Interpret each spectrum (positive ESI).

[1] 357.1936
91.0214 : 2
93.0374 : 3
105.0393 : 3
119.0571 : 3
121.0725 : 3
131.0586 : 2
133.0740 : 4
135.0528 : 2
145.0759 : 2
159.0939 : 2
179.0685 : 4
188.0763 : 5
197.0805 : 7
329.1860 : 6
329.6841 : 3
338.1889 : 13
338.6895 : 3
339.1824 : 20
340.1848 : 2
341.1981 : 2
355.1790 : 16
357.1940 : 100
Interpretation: Mass differences fit H2O to 339.1824. Low-mass fragments fit 145.0759 C9H9N2+. It comes off at 212 s.

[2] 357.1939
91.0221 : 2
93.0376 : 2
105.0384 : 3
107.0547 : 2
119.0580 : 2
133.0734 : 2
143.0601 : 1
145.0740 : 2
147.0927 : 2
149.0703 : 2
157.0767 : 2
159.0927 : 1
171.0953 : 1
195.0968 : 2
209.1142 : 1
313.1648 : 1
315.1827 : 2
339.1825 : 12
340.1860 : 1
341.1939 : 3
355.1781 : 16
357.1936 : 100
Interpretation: Formula candidates: C17H30N2O4P+ 0.65. Top candidate: [M+H]+ of C17H29N2O4P. Assuming C17H30N2O4P+: fragments: 339.1825 C17H28N2O3P+, 315.1827 C15H28N2O3P+, 149.0703 C8H9N2O+, 143.0601 C9H7N2+. Mass differences fit H2O to 339.1825, C2H2O to 315.1827. It comes off at 214 s.

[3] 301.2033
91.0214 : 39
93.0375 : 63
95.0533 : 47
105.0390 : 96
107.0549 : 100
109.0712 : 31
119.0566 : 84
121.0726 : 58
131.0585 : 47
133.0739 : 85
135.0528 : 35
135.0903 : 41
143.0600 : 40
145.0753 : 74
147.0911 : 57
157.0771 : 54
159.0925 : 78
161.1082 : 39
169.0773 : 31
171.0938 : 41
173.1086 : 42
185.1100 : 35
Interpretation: Low-mass fragments fit 143.0600 C9H7N2+. It comes off at 218 s.

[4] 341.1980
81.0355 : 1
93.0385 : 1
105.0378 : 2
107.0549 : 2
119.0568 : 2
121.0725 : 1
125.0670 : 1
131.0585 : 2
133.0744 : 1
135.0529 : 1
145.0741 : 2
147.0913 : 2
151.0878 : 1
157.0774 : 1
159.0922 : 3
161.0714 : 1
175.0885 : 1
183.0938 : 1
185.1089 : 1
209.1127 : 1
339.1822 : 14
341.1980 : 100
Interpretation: Unknown. It comes off at 215 s.

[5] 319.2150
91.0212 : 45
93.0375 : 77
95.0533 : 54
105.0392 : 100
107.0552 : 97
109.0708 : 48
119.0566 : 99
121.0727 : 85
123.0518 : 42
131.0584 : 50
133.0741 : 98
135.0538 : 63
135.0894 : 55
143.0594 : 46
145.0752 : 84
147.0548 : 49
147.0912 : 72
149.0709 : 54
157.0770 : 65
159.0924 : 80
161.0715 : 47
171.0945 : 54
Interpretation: Unassigned. It comes off at 218 s.

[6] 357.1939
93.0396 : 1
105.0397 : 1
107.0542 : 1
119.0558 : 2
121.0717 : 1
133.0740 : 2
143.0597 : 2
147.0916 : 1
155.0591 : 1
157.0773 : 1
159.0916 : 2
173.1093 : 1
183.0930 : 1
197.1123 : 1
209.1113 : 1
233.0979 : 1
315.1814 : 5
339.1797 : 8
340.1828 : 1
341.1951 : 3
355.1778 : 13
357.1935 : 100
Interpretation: Unknown. It comes off at 215 s.

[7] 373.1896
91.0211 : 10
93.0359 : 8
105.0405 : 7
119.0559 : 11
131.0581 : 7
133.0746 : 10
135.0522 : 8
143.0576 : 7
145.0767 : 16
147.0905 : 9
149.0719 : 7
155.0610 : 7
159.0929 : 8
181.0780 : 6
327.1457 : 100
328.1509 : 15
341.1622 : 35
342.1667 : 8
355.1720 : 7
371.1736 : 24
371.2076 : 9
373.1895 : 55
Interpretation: Tentative composition C22H26N2NaO2+. (p = 0.59). It comes off at 217 s.
Peak formulas, by exact mass: 373.1895 = C22H26N2NaO2+ precursor | 341.1622 = C21H22N2NaO+ loss of CH4O | 327.1457 = C20H20N2NaO+ loss of C2H6O | 155.0610 = C10H7N2+ | 149.0719 = C8H9N2O+ | 145.0767 = C9H9N2+ | 143.0576 = C7H8N2Na+ | 135.0522 = C5H8N2NaO+ | 133.0746 = C6H10N2Na+ | 131.0581 = C6H8N2Na+

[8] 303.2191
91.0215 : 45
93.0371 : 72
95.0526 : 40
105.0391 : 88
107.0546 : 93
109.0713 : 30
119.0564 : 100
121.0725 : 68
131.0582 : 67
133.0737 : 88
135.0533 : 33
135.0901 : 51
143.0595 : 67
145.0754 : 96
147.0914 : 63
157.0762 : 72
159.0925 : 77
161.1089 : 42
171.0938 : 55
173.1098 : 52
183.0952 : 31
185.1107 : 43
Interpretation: Low-mass fragments fit 157.0762 C10H9N2+. It comes off at 216 s.

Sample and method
Organism: Sarcophyton glaucum
MS platform: maXis
Preparation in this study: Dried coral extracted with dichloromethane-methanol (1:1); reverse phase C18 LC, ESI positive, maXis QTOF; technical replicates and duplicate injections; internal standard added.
Method: C18 reverse phase, ESI positive, maXis
Material: soft coral crude extract
Setting: Short Drop-Off
Latitude and longitude as deposited: 7.27 N, 134.53 E
Extract: dichloromethane-methanol (1:1)
Strain: S. glaucum clade F
Dataset: Sarcophyton coral samples from Palau
